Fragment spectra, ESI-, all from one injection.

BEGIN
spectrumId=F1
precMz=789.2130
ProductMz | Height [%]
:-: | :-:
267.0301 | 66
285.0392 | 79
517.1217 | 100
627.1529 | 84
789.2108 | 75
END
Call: Ion C33H41O22-, likely [M-H]- of C33H42O22; structure open. This scan alone may not settle the call. Estimated probability 0.91. RT 1.9 min. Energy setting: 30.
Assigned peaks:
- 789.2108: C33H41O22- precursor
- 627.1529: C27H31O17- loss of C6H10O5
- 517.1217: C21H25O15-
- 285.0392: C15H9O6-

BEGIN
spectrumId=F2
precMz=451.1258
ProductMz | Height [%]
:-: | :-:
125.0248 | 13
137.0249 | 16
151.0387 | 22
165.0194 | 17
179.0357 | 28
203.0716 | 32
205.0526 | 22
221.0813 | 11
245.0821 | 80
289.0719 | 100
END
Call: Tentatively Catechin 7-O-glucopyranoside, OCC1OC(Oc2cc(O)c3c(c2)OC(c2ccc(O)c(O)c2)C(O)C3)C(O)C(O)C1O or a related isomer (C21H24O11, [M-H]-). Estimated probability 0.53. RT 2.0 min. Energy setting: 30.
Assigned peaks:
- 289.0719: C15H13O6- loss of C6H10O5
- 245.0821: C14H13O4-
- 221.0813: C12H13O4-
- 203.0716: C12H11O3-
- 179.0357: C9H7O4-
- 165.0194: C8H5O4-
- 137.0249: C7H5O3-
- 125.0248: C6H5O3-
Chance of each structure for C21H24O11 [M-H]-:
- Catechin 7-O-glucopyranoside, OCC1OC(Oc2cc(O)c3c(c2)OC(c2ccc(O)c(O)c2)C(O)C3)C(O)C(O)C1O (0.42)
- Catechin-5-O-glucoside, OCC1OC(Oc2cc(O)cc3c2CC(O)C(c2ccc(O)c(O)c2)O3)C(O)C(O)C1O (0.13)
- Catechin 4'-O-glucopyranoside, OCC1OC(Oc2ccc(C3Oc4cc(O)cc(O)c4CC3O)cc2O)C(O)C(O)C1O (0.05)
- Catechin 3'-glucoside, OCC1OC(Oc2cc(C3Oc4cc(O)cc(O)c4CC3O)ccc2O)C(O)C(O)C1O (0.04)
- OCC1OC(CO)(OC2Cc3c(O)cc(O)cc3OC2c2ccc(O)c(O)c2)C(O)C1O (0.03)
- none of these (0.33)

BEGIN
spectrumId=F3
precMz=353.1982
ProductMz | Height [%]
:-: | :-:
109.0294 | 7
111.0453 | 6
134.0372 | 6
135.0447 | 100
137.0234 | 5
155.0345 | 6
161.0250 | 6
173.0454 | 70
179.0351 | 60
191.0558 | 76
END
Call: Formula candidates: C19H29O6- (90% of fragment height). The first would be C19H30O6 as [M-H]-. Assuming C19H29O6-: fragments: 191.0558 C7H11O6-, 179.0351 C9H7O4-, 173.0454 C7H9O5-, 161.0250 C9H5O3-, 155.0345 C7H7O4-, 137.0234 C7H5O3-, 135.0447 C8H7O2-, 111.0453 C6H7O2-, 109.0294 C6H5O2-. The spectrum may be mixed. RT 2.2 min. Energy setting: 30.

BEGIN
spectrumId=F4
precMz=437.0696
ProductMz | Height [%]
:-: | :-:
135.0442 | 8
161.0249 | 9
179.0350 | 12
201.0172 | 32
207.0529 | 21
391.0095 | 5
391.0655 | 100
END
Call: Ion formula probably C17H18NaO12-. This ion alone may not settle the call. Estimated probability 0.78. RT 2.2 min. Energy setting: 30.
Assigned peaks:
- 391.0655: C16H16NaO10- loss of CH2O2
- 201.0172: C9H6NaO4-
- 179.0350: C9H7O4-
- 161.0249: C9H5O3-
- 135.0442: C8H7O2-

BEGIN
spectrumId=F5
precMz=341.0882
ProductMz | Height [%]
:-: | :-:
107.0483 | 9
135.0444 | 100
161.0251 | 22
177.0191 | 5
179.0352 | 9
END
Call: [M-H]- of C15H18O9; probably Caffeic acid hexoside, O=C(C=Cc1ccc(O)c(O)c1)OC1OC(CO)C(O)C(O)C1O or a near isomer. Estimated probability 0.80. RT 2.2 min. Energy setting: 30.
Assigned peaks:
- 179.0352: C9H7O4- loss of C6H10O5
- 177.0191: C9H5O4- loss of C6H12O5
- 161.0251: C9H5O3- loss of C6H12O6
- 135.0444: C8H7O2-
Chance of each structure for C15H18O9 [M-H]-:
- Caffeic acid hexoside, O=C(C=Cc1ccc(O)c(O)c1)OC1OC(CO)C(O)C(O)C1O (0.13)
- O=C(C=Cc1ccc(O)c(O)c1)OC1C(O)C(O)C(O)C(O)C1O (0.05)
- O=CC(OC(=O)C=Cc1ccc(O)c(O)c1)C(O)C(O)C(O)CO (0.05)
- Glucocaffeic acid, O=C(O)C=Cc1ccc(OC2OC(CO)C(O)C(O)C2O)c(O)c1 (0.04)
- Caffeic acid 3-glucoside, O=C(O)C=Cc1ccc(O)c(OC2OC(CO)C(O)C(O)C2O)c1 (0.03)
- none of these (0.70)

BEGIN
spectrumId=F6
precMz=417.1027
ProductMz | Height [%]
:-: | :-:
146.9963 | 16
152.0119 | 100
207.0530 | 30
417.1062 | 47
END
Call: Ion C17H21O12-, likely [M-H]- of C17H22O12; structure open. This scan alone may not settle the call. Estimated probability 0.75. RT 2.3 min. Energy setting: 30.
Assigned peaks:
- 417.1062: C17H21O12- precursor
- 152.0119: C7H4O4-•
Chance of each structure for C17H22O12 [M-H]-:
- O=C(O)c1cc(OC2OCC(O)C(O)C2OC2OCC(O)(CO)C2O)ccc1O (0.32)
- none of these (0.68)

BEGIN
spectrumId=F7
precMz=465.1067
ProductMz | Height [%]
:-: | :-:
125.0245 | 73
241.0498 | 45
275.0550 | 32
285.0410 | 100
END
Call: Ion C21H21O12-, likely [M-H]- of C21H22O12; structure open. Estimated probability 0.83. RT 2.4 min. Energy setting: 30.
Assigned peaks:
- 285.0410: C15H9O6- loss of C6H12O6
- 275.0550: C14H11O6- loss of C7H10O6
- 241.0498: C14H9O4-
- 125.0245: C6H5O3-

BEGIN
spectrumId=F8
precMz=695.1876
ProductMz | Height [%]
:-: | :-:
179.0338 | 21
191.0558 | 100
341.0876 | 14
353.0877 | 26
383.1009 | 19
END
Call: Ion C31H35O18-, likely [M-H]- of C31H36O18; structure open. Estimated probability 0.78. RT 2.9 min. Energy setting: 30.
Assigned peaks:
- 353.0877: C16H17O9-
- 341.0876: C15H17O9-
- 191.0558: C7H11O6-
- 179.0338: C9H7O4-

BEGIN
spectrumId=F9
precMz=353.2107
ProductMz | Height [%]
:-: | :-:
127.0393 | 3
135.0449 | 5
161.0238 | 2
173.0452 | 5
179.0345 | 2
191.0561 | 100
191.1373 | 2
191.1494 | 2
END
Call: Formula candidates: C16H34O6P- (87% of fragment height). The first would be C16H35O6P as [M-H]-. The spectrum may be mixed. RT 2.9 min. Energy setting: 30.

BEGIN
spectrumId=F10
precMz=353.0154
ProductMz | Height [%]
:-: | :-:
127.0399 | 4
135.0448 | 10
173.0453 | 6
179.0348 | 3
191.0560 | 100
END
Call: Formula candidates: C15H13O6S2- (94% of fragment height). The spectrum may be mixed. RT 3.0 min. Energy setting: 30.

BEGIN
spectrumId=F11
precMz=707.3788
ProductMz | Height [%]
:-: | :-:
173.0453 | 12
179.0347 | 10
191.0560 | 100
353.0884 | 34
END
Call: Formula candidates: C36H55N2O12- (96% of fragment height). The spectrum may be mixed. RT 3.0 min. Energy setting: 30.

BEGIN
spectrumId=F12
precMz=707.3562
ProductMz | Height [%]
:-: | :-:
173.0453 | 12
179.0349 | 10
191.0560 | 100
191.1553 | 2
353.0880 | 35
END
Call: Unknown. The spectrum may be mixed. RT 3.0 min. Energy setting: 30.

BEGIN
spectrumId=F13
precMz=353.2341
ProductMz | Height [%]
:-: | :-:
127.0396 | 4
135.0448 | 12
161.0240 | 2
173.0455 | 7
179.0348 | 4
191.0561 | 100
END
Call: Composition C20H33O5-; not identified further. Some main peaks are unassigned, so the spectrum may be mixed. The spectrum may be mixed. RT 3.0 min. Energy setting: 30.

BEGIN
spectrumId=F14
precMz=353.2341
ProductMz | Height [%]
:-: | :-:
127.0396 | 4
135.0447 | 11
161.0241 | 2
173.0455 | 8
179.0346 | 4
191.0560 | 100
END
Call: Composition C20H33O5-; not identified further. Some main peaks are unassigned, so the spectrum may be mixed. The spectrum may be mixed. RT 3.0 min. Energy setting: 30.

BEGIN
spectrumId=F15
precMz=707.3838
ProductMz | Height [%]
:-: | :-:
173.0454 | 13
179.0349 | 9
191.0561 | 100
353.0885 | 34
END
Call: Formula candidates: C41H55O10- (95% of fragment height). The spectrum may be mixed. RT 3.1 min. Energy setting: 30.

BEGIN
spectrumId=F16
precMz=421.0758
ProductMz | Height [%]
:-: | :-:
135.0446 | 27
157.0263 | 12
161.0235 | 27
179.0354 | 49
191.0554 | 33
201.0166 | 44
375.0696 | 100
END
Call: Ion formula probably C17H18NaO11-. This ion alone may not settle the call. Estimated probability 0.87. RT 3.1 min. Energy setting: 30.
Assigned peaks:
- 375.0696: C16H16NaO9- loss of CH2O2
- 201.0166: C9H6NaO4-
- 191.0554: C7H11O6-
- 179.0354: C9H7O4-
- 161.0235: C9H5O3-
- 157.0263: C8H6NaO2-
- 135.0446: C8H7O2-

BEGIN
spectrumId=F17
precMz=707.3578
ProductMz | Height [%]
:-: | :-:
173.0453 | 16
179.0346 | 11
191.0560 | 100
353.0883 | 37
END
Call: Formula candidates: C39H51N2O10- (100% of fragment height). The spectrum may be mixed. RT 3.2 min. Energy setting: 30.

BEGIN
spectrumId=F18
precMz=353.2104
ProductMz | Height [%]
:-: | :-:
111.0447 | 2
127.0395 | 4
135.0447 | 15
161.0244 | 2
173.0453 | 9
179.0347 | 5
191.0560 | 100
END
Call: Formula candidates: C16H34O6P- (95% of fragment height). The first would be C16H35O6P as [M-H]-. The spectrum may be mixed. RT 3.3 min. Energy setting: 30.

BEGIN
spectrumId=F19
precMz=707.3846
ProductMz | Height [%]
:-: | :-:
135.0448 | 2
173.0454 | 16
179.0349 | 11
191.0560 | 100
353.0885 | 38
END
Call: Formula candidates: C38H59O10S- (95% of fragment height); C41H55O10- (95% of fragment height). The spectrum may be mixed. RT 3.3 min. Energy setting: 30.

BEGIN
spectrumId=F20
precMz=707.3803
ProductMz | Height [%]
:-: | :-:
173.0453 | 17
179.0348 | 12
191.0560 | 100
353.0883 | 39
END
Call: Formula candidates: C41H55O10- (89% of fragment height). The first would be C41H56O10 as [M-H]-. Assuming C41H55O10-: peaks explained: 353.0883 C16H17O9-, 191.0560 C7H11O6-, 179.0348 C9H7O4-, 173.0453 C7H9O5-. The spectrum may be mixed. RT 3.3 min. Energy setting: 30.

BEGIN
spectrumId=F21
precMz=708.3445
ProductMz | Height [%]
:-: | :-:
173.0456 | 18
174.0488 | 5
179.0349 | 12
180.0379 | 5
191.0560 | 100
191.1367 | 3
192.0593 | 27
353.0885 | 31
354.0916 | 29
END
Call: Unknown. The spectrum may be mixed. RT 3.3 min. Energy setting: 30.

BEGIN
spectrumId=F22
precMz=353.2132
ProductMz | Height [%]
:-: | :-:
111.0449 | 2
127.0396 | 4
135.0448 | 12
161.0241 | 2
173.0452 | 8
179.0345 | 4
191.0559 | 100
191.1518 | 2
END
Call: Ion formula probably C23H29O3-. This ion alone may not settle the call. Some main peaks are unassigned, so the spectrum may be mixed. The spectrum may be mixed. RT 3.3 min. Energy setting: 30.

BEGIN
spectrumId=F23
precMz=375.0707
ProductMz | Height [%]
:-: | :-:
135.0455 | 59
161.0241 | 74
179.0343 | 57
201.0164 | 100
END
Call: Ion formula probably C16H14F3O7-. This ion alone may not settle the call. Estimated probability 0.75. RT 3.4 min. Energy setting: 30.
Assigned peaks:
- 179.0343: C9H7O4- loss of C7H7F3O3
- 161.0241: C9H5O3-

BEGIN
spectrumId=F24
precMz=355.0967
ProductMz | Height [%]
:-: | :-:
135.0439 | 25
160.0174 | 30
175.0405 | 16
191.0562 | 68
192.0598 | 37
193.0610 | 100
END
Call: Ion formula probably C16H17O9-. What was isolated is the M+2 isotope of that ion. RT 3.4 min. Energy setting: 30.

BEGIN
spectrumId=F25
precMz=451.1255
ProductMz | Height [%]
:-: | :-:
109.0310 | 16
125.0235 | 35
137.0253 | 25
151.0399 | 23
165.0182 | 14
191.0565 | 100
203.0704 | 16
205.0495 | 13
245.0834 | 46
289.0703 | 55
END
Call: Tentatively Catechin-5-O-glucoside, OCC1OC(Oc2cc(O)cc3c2CC(O)C(c2ccc(O)c(O)c2)O3)C(O)C(O)C1O or a related isomer (C21H24O11, [M-H]-). Estimated probability 0.51. RT 3.5 min. Energy setting: 30.
Assigned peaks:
- 289.0703: C15H13O6- loss of C6H10O5
- 205.0495: C11H9O4-
- 203.0704: C12H11O3-
- 191.0565: C7H11O6-
- 165.0182: C8H5O4-
- 151.0399: C8H7O3-
- 125.0235: C6H5O3-
Chance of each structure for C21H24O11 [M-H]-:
- Catechin 7-O-glucopyranoside, OCC1OC(Oc2cc(O)c3c(c2)OC(c2ccc(O)c(O)c2)C(O)C3)C(O)C(O)C1O (0.22)
- Catechin-5-O-glucoside, OCC1OC(Oc2cc(O)cc3c2CC(O)C(c2ccc(O)c(O)c2)O3)C(O)C(O)C1O (0.10)
- Catechin 3-O-glucose, OCC1OC(OC2Cc3c(O)cc(O)cc3OC2c2ccc(O)c(O)c2)C(O)C(O)C1O (0.03)
- Catechin 3'-glucoside, OCC1OC(Oc2cc(C3Oc4cc(O)cc(O)c4CC3O)ccc2O)C(O)C(O)C1O (0.03)
- none of these (0.62)

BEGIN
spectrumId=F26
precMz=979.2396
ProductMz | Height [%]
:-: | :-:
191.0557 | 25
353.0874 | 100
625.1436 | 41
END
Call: Ion formula probably C43H47O26-. Estimated probability 0.64. RT 3.5 min. Energy setting: 30.
Assigned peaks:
- 625.1436: C20H33O22-
- 353.0874: C16H17O9-
- 191.0557: C7H11O6-

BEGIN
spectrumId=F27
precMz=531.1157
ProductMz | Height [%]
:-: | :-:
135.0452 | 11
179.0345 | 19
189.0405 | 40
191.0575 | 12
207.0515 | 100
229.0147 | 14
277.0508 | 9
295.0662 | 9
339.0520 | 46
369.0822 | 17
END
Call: Ion formula probably C23H24NaO13-. This ion alone may not settle the call. Estimated probability 0.81. RT 3.5 min. Energy setting: 30.
Assigned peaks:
- 369.0822: C16H17O10- loss of C7H7NaO3
- 339.0520: C18H11O7- loss of C5H13NaO6
- 295.0662: C10H15O10-
- 277.0508: C17H9O4-
- 207.0515: C7H11O7-
- 189.0405: C7H9O6-
- 179.0345: C9H7O4-
- 135.0452: C8H7O2-

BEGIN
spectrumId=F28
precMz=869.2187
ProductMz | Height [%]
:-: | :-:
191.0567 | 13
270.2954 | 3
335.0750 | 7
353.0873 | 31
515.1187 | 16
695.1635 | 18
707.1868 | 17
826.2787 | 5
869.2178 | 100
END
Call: Ion C41H41O21-, likely [M-H]- of C41H42O21; structure open. Estimated probability 0.78. RT 3.5 min. Energy setting: 30.
Assigned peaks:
- 869.2178: C41H41O21- precursor
- 515.1187: C25H23O12-
- 353.0873: C16H17O9-
- 191.0567: C7H11O6-

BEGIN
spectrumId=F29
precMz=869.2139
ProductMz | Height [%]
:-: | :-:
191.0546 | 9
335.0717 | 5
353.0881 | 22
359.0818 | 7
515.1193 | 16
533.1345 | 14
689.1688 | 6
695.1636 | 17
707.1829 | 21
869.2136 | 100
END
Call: Ion C41H41O21-, likely [M-H]- of C41H42O21; structure open. Estimated probability 0.80. RT 3.5 min. Energy setting: 30.
Assigned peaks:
- 869.2136: C41H41O21- precursor
- 707.1829: C32H35O18- loss of C9H6O3
- 533.1345: C18H29O18-
- 515.1193: C25H23O12-
- 359.0818: C11H19O13-
- 353.0881: C16H17O9-

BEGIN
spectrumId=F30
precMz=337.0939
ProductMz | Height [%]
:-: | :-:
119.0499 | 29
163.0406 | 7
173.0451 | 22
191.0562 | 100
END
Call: [M-H]- of C16H18O8; best candidate, uncertain: O=C(C=Cc1ccc(O)cc1)OC1CC(O)(C(=O)O)CC(O)C1O. Class: Organooxygen compounds. Estimated probability 0.58. RT 3.6 min. Energy setting: 30.
Assigned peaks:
- 191.0562: C7H11O6- loss of C9H6O2
- 173.0451: C7H9O5- loss of C9H8O3
- 163.0406: C9H7O3- loss of C7H10O5
- 119.0499: C8H7O-
Chance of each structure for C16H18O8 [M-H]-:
- O=C(C=Cc1ccc(O)cc1)OC1CC(O)(C(=O)O)CC(O)C1O (0.58)
- O=C(C=Cc1ccc(O)cc1)OC1(C(=O)O)CC(O)C(O)C(O)C1 (0.08)
- 4-P-Coumaroylquinic acid, O=C(C=Cc1ccc(O)cc1)OC1C(O)CC(O)(C(=O)O)CC1O (0.03)
- none of these (0.31)

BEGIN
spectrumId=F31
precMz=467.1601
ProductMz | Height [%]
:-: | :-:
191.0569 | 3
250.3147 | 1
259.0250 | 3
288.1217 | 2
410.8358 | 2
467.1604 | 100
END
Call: Ion formula probably C19H31O11S-. This scan alone may not settle the call. RT 3.7 min. Energy setting: 30.

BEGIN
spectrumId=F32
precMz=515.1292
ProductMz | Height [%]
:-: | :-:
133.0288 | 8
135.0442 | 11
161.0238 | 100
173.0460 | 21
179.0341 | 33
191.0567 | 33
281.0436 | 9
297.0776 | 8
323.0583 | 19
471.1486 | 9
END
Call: Formula candidates: C17H28N2O14P- (93% of fragment height). RT 3.7 min. Energy setting: 30.

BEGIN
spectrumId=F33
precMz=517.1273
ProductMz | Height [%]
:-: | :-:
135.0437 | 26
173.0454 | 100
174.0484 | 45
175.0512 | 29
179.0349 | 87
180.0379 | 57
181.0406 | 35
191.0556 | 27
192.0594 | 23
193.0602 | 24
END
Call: Composition C25H23O12-; not identified further. What was isolated is the M+2 isotope of that ion. RT 3.7 min. Energy setting: 30.

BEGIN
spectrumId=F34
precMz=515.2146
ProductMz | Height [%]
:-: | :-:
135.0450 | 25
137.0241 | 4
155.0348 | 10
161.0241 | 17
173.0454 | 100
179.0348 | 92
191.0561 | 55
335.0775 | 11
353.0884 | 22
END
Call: Formula candidates: C24H35O12- (89% of fragment height). The first would be C24H36O12 as [M-H]-. Assuming C24H35O12-: peaks explained: 353.0884 C16H17O9-, 191.0561 C7H11O6-, 179.0348 C9H7O4-, 173.0454 C7H9O5-, 161.0241 C9H5O3-, 155.0348 C7H7O4-, 137.0241 C7H5O3-, 135.0450 C8H7O2-. The spectrum may be mixed. RT 3.8 min. Energy setting: 30.

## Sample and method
Species: Ipomoea batatas
Instrument: Shimadzu LCMS-9030
Preparation in this study: Leaves ground in liquid nitrogen, extracted with 80% ice-cold methanol, sonicated, centrifuged, filtered (0.22 µm). Reversed-phase C18 UHPLC, Shimadzu LCMS-9030 qTOF, negative mode.
Study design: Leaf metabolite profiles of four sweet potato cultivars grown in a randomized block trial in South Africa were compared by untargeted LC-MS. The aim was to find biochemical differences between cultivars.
This injection: method: reversed-phase C18, negative mode, Shimadzu LCMS-9030 qTOF; strain: Bellevue; extract: 80% methanol; material: leaves
Dataset: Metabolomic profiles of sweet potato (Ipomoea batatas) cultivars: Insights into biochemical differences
